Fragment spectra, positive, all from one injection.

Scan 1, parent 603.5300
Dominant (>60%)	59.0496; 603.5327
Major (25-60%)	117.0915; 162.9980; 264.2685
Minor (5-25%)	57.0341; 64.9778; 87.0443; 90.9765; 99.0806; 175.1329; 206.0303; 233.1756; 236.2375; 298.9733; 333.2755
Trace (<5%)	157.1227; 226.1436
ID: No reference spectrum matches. Ranked ion formulas (unconfirmed): C34H71N2O6+ (score 0.42, explains 76%). By mass alone: 117.0915 C6H13O2+, 87.0443 C4H7O2+, 59.0496 C3H7O+, 57.0341 C3H5O+. RT = 7.0 min

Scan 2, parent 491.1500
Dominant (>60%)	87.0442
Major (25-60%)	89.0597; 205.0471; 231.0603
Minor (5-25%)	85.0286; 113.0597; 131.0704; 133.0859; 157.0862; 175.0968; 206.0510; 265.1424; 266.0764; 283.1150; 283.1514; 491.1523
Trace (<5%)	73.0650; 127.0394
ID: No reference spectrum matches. No formula scored well. By mass alone: 89.0597 C4H9O2+, 87.0442 C4H7O2+, 85.0286 C4H5O2+. RT = 1.9 min

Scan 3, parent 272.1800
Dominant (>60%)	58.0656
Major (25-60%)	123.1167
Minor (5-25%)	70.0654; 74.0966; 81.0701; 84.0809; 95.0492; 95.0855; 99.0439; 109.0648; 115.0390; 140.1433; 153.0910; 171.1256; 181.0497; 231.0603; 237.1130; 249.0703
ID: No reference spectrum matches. No formula scored well. By mass alone: 140.1433 C9H18N+, 123.1167 C9H15+, 95.0855 C7H11+, 84.0809 C5H10N+, 81.0701 C6H9+, 74.0966 C4H12N+, 70.0654 C4H8N+, 58.0656 C3H8N+. RT = 1.7 min

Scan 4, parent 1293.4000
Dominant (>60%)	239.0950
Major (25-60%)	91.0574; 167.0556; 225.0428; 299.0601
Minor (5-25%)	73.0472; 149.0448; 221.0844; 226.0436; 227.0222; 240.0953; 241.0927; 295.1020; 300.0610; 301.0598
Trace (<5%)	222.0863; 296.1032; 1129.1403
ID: Reads as siloxane background ion. (p = 0.95). RT = 7.0 min

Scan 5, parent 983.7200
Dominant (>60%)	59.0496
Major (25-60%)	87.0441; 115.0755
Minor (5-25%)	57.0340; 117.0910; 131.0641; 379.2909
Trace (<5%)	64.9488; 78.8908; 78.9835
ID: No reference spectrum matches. No formula scored well. By mass alone: 87.0441 C4H7O2+, 59.0496 C3H7O+, 57.0340 C3H5O+. RT = 7.4 min

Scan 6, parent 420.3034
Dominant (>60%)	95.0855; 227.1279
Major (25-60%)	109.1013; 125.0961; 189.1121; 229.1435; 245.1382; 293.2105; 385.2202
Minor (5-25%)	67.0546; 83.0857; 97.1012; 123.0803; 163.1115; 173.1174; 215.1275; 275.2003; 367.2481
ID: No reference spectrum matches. No formula scored well. By mass alone: 109.1013 C8H13+, 97.1012 C7H13+, 95.0855 C7H11+, 83.0857 C6H11+, 67.0546 C5H7+. RT = 3.0 min

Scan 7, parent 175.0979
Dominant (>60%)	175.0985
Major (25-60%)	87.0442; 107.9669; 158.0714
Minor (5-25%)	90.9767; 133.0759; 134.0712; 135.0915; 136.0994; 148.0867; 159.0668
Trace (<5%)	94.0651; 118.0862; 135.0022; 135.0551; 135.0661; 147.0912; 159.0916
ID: Ion formula probably C9H11N4+. RT = 6.9 min

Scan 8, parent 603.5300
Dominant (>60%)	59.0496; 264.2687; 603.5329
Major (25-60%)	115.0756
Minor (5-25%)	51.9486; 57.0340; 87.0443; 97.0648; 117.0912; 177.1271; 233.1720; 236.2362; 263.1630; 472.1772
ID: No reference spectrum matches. Ranked ion formulas (unconfirmed): C34H71N2O6+ (score 0.60, explains 85%). Assuming C34H71N2O6+: fragment formulas: 264.2687 C18H34N+, 263.1630 C16H23O3+, 236.2362 C16H30N+, 177.1271 C12H17O+, 117.0912 C6H13O2+, 115.0756 C6H11O2+, 97.0648 C6H9O+, 87.0443 C4H7O2+, 59.0496 C3H7O+, 57.0340 C3H5O+. RT = 6.5 min

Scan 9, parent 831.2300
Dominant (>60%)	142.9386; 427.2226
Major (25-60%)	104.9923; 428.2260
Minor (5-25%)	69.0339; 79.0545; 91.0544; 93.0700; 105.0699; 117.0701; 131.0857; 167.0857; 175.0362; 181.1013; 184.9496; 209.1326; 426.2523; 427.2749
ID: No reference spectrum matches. No formula scored well. By mass alone: 131.0857 C10H11+, 117.0701 C9H9+, 105.0699 C8H9+, 93.0700 C7H9+, 91.0544 C7H7+, 79.0545 C6H7+, 69.0339 C4H5O+. RT = 3.0 min

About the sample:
Organism: Homo sapiens
Mass spectrometer: Q Exactive
Time: day 3
Material: feces
Method: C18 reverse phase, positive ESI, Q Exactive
Extract: ethanol-water (9:1)
Tags: SEED, untargeted metabolomics, fecal
